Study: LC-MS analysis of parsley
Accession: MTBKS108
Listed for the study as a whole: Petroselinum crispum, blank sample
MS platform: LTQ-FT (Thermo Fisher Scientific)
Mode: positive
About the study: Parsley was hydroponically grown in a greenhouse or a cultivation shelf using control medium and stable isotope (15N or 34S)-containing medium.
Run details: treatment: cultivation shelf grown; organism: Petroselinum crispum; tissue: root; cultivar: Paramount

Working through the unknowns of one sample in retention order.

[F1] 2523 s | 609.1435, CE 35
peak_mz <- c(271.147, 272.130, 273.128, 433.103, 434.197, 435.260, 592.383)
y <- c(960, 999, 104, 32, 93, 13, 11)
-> Ion formula probably C27H29O16+. This scan alone may not settle the call.
Structure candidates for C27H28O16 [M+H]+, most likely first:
- O=C(O)C1OC(Oc2cc3oc(-c4ccccc4)cc(=O)c3c(O)c2OC2OC(CO)C(O)C(O)C2O)C(O)C(O)C1O: 13%
- Apigenin 7-glucuronosyl-glucoside, O=C(O)C1OC(OCC2OC(Oc3cc(O)c4c(=O)cc(-c5ccc(O)cc5)oc4c3)C(O)C(O)C2O)C(O)C(O)C1O: 7%
- O=C(OC1OC(CO)C(O)C(O)C1O)C1OC(Oc2cc(O)c3c(=O)cc(-c4ccc(O)cc4)oc3c2)C(O)C(O)C1O: 3%
- something else: 77%

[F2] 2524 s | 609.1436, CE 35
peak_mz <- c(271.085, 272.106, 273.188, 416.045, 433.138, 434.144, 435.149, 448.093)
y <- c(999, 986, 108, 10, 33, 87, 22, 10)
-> Ion formula probably C27H29O16+. This scan alone may not settle the call. Much of the strong signal is not assigned to this ion.

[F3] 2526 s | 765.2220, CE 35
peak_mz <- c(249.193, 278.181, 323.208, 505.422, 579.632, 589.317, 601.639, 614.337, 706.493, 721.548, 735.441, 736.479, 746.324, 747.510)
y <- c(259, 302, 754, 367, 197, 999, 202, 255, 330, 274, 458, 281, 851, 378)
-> Ion formula probably C33H42NaO19+. This scan alone may not settle the call. Much of the strong signal is not assigned to this ion.

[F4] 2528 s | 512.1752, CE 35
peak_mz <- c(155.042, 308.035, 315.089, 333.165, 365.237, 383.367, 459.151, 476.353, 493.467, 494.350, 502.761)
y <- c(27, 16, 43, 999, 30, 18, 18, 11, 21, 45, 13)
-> Not annotated.

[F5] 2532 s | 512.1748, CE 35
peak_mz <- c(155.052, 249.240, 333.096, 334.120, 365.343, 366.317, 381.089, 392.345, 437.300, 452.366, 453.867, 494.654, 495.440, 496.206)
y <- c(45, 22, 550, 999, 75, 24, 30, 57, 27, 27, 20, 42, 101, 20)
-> Tentative formulas, best first: C27H30NO7S+ 0.13.

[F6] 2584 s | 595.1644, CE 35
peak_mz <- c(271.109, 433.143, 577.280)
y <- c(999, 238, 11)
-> The ion is C27H31O15+. This scan alone may not settle the call. Much of the strong signal is not assigned to this ion.

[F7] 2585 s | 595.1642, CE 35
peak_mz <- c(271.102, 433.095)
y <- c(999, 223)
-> Ion formula probably C27H31O15+.

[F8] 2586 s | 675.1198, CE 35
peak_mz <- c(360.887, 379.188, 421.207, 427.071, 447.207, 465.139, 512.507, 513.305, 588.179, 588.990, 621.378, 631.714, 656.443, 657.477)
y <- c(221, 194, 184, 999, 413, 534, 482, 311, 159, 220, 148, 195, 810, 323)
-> Ion formula probably C30H27O18+. Much of the strong signal is not assigned to this ion. The spectrum may be mixed.

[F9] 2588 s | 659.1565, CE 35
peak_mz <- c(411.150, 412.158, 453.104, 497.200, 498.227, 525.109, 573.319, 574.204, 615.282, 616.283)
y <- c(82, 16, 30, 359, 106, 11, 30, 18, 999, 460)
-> Ion formula probably C26H36KO17+. This ion alone may not settle the call. Much of the strong signal is not assigned to this ion.

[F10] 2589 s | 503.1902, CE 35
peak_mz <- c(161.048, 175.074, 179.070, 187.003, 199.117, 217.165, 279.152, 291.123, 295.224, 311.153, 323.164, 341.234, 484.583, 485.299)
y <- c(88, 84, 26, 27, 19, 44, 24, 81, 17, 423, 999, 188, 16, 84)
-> Tentative formulas, best first: C25H29F2N4O3S+ 0.21.

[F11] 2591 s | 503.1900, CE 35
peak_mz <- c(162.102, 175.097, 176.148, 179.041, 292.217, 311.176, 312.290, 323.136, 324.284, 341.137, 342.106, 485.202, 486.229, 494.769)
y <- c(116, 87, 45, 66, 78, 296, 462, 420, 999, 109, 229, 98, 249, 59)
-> Precursor loses C6H10O5 to 341.137. Fragments with one fitting formula: 162.102 C9H12N3+.

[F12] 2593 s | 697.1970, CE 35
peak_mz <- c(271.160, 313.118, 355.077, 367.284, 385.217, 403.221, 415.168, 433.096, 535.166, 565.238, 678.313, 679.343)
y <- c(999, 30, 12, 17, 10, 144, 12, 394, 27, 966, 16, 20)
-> Tentative formulas, best first: C23H43N2O18P2+ 0.23.

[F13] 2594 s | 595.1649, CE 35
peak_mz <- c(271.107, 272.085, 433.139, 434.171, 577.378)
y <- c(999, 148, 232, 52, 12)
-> Ion formula probably C27H31O15+. This scan alone may not settle the call. Much of the strong signal is not assigned to this ion.

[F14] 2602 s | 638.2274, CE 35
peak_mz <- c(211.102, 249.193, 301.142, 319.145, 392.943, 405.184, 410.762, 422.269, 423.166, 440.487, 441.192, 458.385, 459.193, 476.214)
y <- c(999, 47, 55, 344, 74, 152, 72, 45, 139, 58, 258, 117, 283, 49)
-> Ion formula probably C26H40NO17+. This scan alone may not settle the call. Much of the strong signal is not assigned to this ion.

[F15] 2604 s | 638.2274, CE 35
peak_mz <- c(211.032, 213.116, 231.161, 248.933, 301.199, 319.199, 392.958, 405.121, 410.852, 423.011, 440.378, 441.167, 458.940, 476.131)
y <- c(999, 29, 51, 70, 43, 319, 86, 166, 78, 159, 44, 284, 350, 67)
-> Ion formula probably C26H40NO17+. This scan alone may not settle the call.
